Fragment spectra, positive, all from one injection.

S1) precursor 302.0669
- ABUNDANT, over 30%: 148.004
- LESS ABUNDANT, 10 to 30%: 56.965 70.065 [C4H8N+] 84.081 [C5H10N+] 86.060 [C4H8NO+] 126.055 [C6H8NO2+ (loss of C4H9NaO4S)] 184.990 274.010 278.023 279.020
- LOW ABUNDANCE, up to 10%: 55.054 [C4H7+] 67.054 [C5H7+] 72.081 [C4H10N+] 84.044 [C4H6NO+] 85.029 [C4H5O2+] 86.096 [C5H12N+] 95.049 [C6H7O+] 112.039 [C5H6NO2+ (loss of C5H11NaO4S)] 114.066 132.011 [C4H6NO2S+ (loss of C6H11NaO4)] 139.982 145.990 [C4H4NO3S+ (loss of C6H13NaO3)] 178.224 196.005 203.000 [C7H7O5S+ (loss of C3H10NNaO)] 260.066 261.057 284.044
Annotation: C10H17NNaO6S+; most likely C10H17NO6S as [M+Na]+. No structure assigned. Energy setting: 50.

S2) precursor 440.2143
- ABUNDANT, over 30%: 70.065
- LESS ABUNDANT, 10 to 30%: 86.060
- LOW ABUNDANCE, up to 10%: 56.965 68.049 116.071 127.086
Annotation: Low-mass fragments fit 116.071 C5H10NO2+, 86.060 C4H8NO+, 70.065 C4H8N+, 68.049 C4H6N+. Possible markers: 70.065 (proline immonium). Energy setting: 80.

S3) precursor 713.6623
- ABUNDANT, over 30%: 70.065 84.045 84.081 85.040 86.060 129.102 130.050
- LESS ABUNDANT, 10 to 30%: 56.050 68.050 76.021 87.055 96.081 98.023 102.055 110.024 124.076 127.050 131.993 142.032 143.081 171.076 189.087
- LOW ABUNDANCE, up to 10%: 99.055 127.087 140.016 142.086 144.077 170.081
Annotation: Low-mass fragments fit 171.076 C7H11N2O3+, 170.081 C8H12NO3+, 144.077 C5H10N3O2+, 143.081 C6H11N2O2+, 142.086 C7H12NO2+, 130.050 C5H8NO3+, 129.102 C6H13N2O+, 127.087 C6H11N2O+, 127.050 C5H7N2O2+, 124.076 C7H10NO+, 110.024 C5H4NO2+, 102.055 C4H8NO2+, 99.055 C4H7N2O+, 98.023 C4H4NO2+, 96.081 C6H10N+, 87.055 C3H7N2O+, 86.060 C4H8NO+, 85.040 C3H5N2O+, 84.081 C5H10N+, 84.045 C4H6NO+, 70.065 C4H8N+, 68.050 C4H6N+, 56.050 C3H6N+. Possible markers: 84.081 (lysine or pipecolate immonium), 84.045 (glutamate or glutamine fragment), 70.065 (proline immonium). Energy setting: 80.

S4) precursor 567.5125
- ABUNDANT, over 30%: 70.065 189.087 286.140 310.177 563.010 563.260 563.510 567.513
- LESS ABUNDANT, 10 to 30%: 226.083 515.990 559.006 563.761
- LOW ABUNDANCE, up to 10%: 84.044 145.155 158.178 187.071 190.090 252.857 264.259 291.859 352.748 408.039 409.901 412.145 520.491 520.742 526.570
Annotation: Low-mass fragments fit 84.044 C4H6NO+, 70.065 C4H8N+. Possible markers: 70.065 (proline immonium). Energy setting: 20.

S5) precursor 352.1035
- ABUNDANT, over 30%: 176.071 [C10H10NO2+ (loss of C6H8O6)]
- LOW ABUNDANCE, up to 10%: 75.026 91.058 93.037 329.324
Annotation: C16H18NO8+; most likely C16H17NO8 as [M+H]+. No structure assigned. A better scan would help confirm this. Energy setting: 25.

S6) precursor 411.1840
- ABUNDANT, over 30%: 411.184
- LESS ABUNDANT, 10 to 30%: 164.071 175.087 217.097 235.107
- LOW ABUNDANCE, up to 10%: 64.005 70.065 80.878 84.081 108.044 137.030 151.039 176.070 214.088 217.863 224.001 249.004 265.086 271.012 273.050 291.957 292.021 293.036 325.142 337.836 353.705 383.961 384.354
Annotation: Low-mass fragments fit 108.044 C6H6NO+, 84.081 C5H10N+, 70.065 C4H8N+. Possible markers: 84.081 (lysine or pipecolate immonium), 70.065 (proline immonium). Energy setting: 50.

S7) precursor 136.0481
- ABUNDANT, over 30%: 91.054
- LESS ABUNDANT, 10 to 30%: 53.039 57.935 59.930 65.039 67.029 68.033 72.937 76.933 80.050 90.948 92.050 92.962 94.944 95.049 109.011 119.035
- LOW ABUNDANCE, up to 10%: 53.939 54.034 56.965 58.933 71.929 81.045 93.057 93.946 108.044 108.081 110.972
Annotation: Low-mass fragments fit 81.045 C4H5N2+, 67.029 C3H3N2+, 54.034 C3H4N+. Energy setting: 50.

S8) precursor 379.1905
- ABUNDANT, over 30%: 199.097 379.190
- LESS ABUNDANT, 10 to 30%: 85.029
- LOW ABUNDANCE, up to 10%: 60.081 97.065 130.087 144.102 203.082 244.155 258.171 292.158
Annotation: Low-mass fragments fit 144.102 C7H14NO2+, 130.087 C6H12NO2+, 97.065 C6H9O+, 85.029 C4H5O2+, 60.081 C3H10N+. Possible markers: 85.029 (the acylcarnitine marker). Ranked ion formulas (unconfirmed): C16H31N2O6S+ 0.30. Energy setting: 25.

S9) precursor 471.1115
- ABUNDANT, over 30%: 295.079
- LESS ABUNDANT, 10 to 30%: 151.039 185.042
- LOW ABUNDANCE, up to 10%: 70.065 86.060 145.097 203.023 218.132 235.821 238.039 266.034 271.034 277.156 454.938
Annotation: Neutral losses: C6H8O6 to 295.079. Low-mass fragments fit 86.060 C4H8NO+, 70.065 C4H8N+. Energy setting: 50.

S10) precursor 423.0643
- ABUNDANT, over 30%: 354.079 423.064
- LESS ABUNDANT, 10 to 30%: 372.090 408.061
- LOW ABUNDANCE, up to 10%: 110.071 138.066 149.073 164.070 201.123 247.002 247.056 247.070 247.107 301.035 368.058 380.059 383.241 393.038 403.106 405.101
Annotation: Neutral losses: HNCO to 380.059. Low-mass fragments fit 138.066 C6H8N3O+, 110.071 C5H8N3+. Energy setting: 30.

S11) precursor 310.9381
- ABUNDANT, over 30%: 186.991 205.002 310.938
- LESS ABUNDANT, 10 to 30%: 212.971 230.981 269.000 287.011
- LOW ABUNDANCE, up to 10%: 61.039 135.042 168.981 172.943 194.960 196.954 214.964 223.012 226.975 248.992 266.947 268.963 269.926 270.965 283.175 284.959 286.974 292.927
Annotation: Neutral losses: H2O to 292.927, SO3 to 230.981. Energy setting: 10.

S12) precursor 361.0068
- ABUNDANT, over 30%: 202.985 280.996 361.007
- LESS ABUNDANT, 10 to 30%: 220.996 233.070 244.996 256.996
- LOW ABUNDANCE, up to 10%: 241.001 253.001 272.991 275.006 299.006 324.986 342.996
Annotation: Ranked ion formulas (unconfirmed): C11H10N2O10P+ 0.11. Energy setting: 20.

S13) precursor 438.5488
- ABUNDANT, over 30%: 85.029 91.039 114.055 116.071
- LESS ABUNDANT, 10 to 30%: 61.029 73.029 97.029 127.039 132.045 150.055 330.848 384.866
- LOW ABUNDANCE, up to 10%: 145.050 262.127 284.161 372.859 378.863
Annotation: Low-mass fragments fit 145.050 C6H9O4+, 127.039 C6H7O3+, 116.071 C5H10NO2+, 114.055 C5H8NO2+, 97.029 C5H5O2+, 91.039 C3H7O3+, 85.029 C4H5O2+, 73.029 C3H5O2+, 61.029 C2H5O2+. Energy setting: 20.

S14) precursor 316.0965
- ABUNDANT, over 30%: 316.097 [C12H18N3O5S+ precursor]
- LESS ABUNDANT, 10 to 30%: 213.069 [C9H13N2O2S+ (loss of C3H5NO3)]
- LOW ABUNDANCE, up to 10%: 122.027 [C3H8NO2S+ (loss of C9H10N2O3)] 136.048 195.066 [C10H11O4+ (loss of C2H7N3OS)] 202.119 [C8H16N3O3+ (loss of C4H2O2S)] 203.049 [C7H11N2O3S+ (loss of C5H7NO2)] 292.927 294.029
Annotation: C12H18N3O5S+; most likely C12H17N3O5S as [M+H]+. No structure assigned. Likely class: Carboxylic acids and derivatives. A better scan would help confirm this. Energy setting: 10.

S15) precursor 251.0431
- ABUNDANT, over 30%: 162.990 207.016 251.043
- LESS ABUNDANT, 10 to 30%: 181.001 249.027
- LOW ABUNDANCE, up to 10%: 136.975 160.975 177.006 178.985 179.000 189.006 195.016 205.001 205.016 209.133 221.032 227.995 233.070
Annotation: Neutral losses: CH2O to 221.032, C2H6O to 205.001. Ranked ion formulas (unconfirmed): C7H12N2O6P+ 0.18. Energy setting: 20.

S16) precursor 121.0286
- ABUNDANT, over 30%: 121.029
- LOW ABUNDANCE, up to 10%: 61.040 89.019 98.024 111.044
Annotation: Best ion formula, uncertain: C7H5O2+. Energy setting: 10.

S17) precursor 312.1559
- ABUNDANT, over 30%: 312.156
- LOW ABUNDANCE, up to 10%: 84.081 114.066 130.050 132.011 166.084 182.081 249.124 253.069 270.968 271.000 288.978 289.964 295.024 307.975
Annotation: Ion formula C14H22N3O5+; adduct and structure open. A better scan would help confirm this. Energy setting: 10.

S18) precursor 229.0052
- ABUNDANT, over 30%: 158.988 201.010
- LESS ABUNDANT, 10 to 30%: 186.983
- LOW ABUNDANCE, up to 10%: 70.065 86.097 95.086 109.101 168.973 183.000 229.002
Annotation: Neutral losses: CO to 201.010. Energy setting: 20.

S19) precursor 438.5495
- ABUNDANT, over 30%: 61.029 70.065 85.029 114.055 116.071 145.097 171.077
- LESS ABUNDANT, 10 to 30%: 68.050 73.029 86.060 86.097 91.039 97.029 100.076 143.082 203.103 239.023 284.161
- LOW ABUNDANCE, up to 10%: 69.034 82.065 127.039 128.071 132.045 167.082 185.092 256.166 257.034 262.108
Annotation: Low-mass fragments fit 171.077 C7H11N2O3+, 167.082 C8H11N2O2+, 145.097 C6H13N2O2+, 143.082 C6H11N2O2+, 128.071 C6H10NO2+, 127.039 C6H7O3+, 116.071 C5H10NO2+, 114.055 C5H8NO2+, 100.076 C5H10NO+, 97.029 C5H5O2+, 91.039 C3H7O3+, 86.097 C5H12N+, 86.060 C4H8NO+, 85.029 C4H5O2+, 82.065 C5H8N+, 73.029 C3H5O2+, 70.065 C4H8N+, 69.034 C4H5O+, 68.050 C4H6N+, 61.029 C2H5O2+. Possible markers: 86.097 (leucine or isoleucine immonium), 70.065 (proline immonium). Energy setting: 40.

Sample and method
Organism listed for the study: Homo sapiens
Data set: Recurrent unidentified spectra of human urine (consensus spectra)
